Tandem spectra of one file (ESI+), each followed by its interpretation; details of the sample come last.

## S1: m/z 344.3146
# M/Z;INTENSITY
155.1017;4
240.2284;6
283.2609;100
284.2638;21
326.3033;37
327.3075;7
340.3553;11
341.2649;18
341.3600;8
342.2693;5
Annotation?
Ion formula C20H42NO3+; adduct and structure open. A better scan would help confirm this. Observed at 628 s.

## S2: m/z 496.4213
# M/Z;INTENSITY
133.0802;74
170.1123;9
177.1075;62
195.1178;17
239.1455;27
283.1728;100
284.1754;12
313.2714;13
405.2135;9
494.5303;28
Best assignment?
Best ion formula, uncertain: C26H58NO7+. Much of the strong signal is not assigned to this ion. Observed at 676 s.

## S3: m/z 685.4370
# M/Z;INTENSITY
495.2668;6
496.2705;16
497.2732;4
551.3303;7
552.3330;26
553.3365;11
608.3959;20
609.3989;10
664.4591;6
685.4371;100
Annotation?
Ion C42H63NaO4P+, likely [M+Na]+ of C42H63O4P; structure open. Observed at 708 s.
Candidates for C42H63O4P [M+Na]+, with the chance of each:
  Tris(2,4-di-tert-butylphenyl)phosphate, CC(C)(C)c1ccc(OP(=O)(Oc2ccc(C(C)(C)C)cc2C(C)(C)C)Oc2ccc(C(C)(C)C)cc2C(C)(C)C)c(C(C)(C)C)c1: 0.30
  something else: 0.70
Fragment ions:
  495.2668 C30H40O4P+
  496.2705 C28H42NaO4P+•
  552.3330 C32H50NaO4P+•
  608.3959 C36H58NaO4P+•
  685.4371 C42H63NaO4P+ precursor

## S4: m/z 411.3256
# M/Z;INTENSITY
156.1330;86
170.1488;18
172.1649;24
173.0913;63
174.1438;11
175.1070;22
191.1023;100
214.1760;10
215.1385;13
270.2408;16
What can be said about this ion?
Best ion formula, uncertain: C28H43O2+. Much of the strong signal is not assigned to this ion. Observed at 728 s.

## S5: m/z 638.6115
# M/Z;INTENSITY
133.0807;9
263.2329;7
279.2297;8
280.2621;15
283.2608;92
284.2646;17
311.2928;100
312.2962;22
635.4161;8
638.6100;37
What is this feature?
Best ion formula, uncertain: C40H80NO4+. Observed at 769 s.

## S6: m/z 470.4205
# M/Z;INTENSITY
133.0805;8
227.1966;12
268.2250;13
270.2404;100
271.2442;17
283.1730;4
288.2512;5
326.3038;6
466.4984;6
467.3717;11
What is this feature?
Ion formula C28H56NO4+; adduct and structure open. A better scan would help confirm this. Observed at 793 s.

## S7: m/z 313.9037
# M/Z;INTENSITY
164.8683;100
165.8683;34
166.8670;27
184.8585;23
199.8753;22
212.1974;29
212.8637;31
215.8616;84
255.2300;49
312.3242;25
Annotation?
Reads as inorganic or metal-containing ion. Observed at 855 s.

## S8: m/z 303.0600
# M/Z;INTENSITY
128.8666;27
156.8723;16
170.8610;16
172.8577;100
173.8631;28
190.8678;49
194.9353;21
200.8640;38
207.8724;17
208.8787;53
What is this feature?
Reads as inorganic or metal-containing ion. Observed at 894 s.

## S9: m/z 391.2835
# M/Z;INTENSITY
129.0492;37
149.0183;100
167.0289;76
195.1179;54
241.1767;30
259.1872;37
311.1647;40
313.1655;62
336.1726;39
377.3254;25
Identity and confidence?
Best ion formula, uncertain: C24H39O4+. Much of the strong signal is not assigned to this ion. Observed at 900 s.

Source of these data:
Organism or sample type: Aspergillus fumigatus
Acquired on: impact II
Study design: Aspergillus fumigatus CBS144.89 was grown in three different media (AF6, YPD and EG:JM). The design compares metabolite profiles across media.
Medium: EG:JM
Strain: CBS144.89
Title: Aspergillus fumigatus CBS144.89 in different media
Accession: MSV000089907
